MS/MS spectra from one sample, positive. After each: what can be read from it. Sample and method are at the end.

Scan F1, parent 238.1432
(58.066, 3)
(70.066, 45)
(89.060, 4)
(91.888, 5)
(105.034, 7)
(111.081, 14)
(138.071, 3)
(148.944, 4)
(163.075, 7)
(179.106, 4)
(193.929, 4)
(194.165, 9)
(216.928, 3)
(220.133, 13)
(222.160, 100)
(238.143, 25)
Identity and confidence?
Composition C13H20NO3+; not identified further. Much of the strong signal is not assigned to this ion. It comes off at 154 s.

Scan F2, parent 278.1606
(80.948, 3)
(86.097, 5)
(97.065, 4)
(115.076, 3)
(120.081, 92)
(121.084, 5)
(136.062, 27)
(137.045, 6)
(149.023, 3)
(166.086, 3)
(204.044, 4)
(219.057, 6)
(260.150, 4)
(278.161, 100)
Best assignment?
Tentative formulas, best first: C13H20N5O2+, score 0.88. If right, neutral C13H19N5O2, [M+H]+. If C13H20N5O2+: main product ions: 260.150 C13H18N5O+, 137.045 C5H5N4O+, 136.062 C5H6N5+, 120.081 C8H10N+, 97.065 C6H9O+, 86.097 C5H12N+. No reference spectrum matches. It comes off at 154 s.

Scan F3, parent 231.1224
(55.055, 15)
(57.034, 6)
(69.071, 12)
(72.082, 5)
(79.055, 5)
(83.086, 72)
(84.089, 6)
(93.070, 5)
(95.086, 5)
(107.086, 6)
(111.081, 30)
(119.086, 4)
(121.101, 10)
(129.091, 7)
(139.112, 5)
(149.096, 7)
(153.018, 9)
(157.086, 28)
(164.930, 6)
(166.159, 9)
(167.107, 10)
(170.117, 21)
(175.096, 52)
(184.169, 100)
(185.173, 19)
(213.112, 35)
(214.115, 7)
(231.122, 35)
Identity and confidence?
Ion C11H19O5+, likely [M+H]+ of C11H18O5; structure open. It comes off at 156 s.
Peaks: 55.055: C4H7+; 57.034: C3H5O+; 69.071: C5H9+; 79.055: C6H7+; 83.086: C6H11+; 93.070: C7H9+; 95.086: C7H11+; 107.086: C8H11+; 111.081: C7H11O+; 119.086: C9H11+; 121.101: C9H13+; 129.091: C7H13O2+; 139.112: C9H15O+; 149.096: C10H13O+; 157.086: C8H13O3+; 167.107: C10H15O2+; 175.096: C8H15O4+; 213.112: C11H17O4+; 231.122: C11H19O5+ (precursor)
Candidates for C11H18O5 [M+H]+, with the chance of each: 23% 8-(oxiran-2-ylmethoxy)-8-oxooctanoic acid, O=C(O)CCCCCCC(=O)OCC1CO1; 77% something else

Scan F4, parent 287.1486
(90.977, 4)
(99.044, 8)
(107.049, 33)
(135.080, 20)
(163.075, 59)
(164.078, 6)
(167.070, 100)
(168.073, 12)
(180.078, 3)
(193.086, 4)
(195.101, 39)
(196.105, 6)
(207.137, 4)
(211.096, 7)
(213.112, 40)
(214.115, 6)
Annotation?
Ion C14H23O6+, likely [M+H]+ of C14H22O6; structure open. It comes off at 156 s.
Peaks: 99.044: C5H7O2+; 107.049: C7H7O+; 135.080: C9H11O+; 167.070: C9H11O3+; 193.086: C11H13O3+; 195.101: C11H15O3+; 211.096: C11H15O4+; 213.112: C11H17O4+
Candidates for C14H22O6 [M+H]+, with the chance of each: 14% COc1cc(CCCO)cc(OC)c1OC(CO)CO; 86% something else

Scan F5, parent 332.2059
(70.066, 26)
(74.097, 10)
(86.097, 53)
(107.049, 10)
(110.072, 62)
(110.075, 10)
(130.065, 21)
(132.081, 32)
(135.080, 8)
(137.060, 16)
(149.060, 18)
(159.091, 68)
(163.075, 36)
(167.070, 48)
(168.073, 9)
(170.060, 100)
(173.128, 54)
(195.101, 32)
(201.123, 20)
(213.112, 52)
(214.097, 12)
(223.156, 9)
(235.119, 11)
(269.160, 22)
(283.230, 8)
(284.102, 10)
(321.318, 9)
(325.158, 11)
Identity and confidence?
Composition C16H30NO6+; not identified further. A better scan would help confirm this. It comes off at 157 s.
Peaks: 107.049: C7H7O+; 135.080: C9H11O+; 137.060: C8H9O2+; 149.060: C9H9O2+; 163.075: C10H11O2+; 167.070: C9H11O3+; 170.060: C11H8NO+; 213.112: C11H17O4+; 235.119: C10H19O6+

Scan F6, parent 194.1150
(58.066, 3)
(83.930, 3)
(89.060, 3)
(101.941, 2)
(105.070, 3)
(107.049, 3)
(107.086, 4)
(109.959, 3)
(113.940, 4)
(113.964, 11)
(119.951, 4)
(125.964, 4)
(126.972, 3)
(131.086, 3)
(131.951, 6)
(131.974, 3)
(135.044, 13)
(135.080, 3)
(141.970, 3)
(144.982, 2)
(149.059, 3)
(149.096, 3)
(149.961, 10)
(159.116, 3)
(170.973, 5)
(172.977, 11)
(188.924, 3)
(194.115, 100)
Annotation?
Likely inorganic or metal-containing ion. A better scan would help confirm this. It comes off at 157 s.

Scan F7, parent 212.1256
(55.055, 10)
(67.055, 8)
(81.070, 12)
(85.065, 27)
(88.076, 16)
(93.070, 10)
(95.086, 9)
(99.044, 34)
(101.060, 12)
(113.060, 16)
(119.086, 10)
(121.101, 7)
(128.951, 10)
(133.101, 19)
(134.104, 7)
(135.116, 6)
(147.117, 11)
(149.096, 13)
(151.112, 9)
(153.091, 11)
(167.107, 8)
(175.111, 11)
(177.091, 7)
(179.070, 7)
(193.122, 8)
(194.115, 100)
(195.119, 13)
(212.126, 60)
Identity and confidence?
Neutral losses: H2O to 194.115. Fragments with one fitting formula: 101.060 C5H9O2+, 88.076 C4H10NO+, 85.065 C5H9O+. Tentative formulas, best first: C9H19NNaO3+, score 0.19. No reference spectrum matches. It comes off at 158 s.

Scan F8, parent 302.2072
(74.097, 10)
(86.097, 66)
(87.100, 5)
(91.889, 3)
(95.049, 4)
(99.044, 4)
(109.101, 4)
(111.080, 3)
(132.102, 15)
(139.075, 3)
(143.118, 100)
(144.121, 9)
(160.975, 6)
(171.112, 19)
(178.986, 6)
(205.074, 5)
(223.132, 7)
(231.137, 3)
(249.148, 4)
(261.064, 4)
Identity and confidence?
Ion C14H28N3O4+, likely [M+H]+ of C14H27N3O4; structure open. It comes off at 158 s.
Peaks: 74.097: C4H12N+; 86.097: C5H12N+; 132.102: C6H14NO2+; 143.118: C7H15N2O+; 171.112: C8H15N2O2+; 223.132: C13H19O3+

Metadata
Species: Homo sapiens
Mass spectrometer: Q Exactive
Study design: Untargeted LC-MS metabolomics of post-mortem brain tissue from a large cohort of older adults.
Material: brain tissue
Title: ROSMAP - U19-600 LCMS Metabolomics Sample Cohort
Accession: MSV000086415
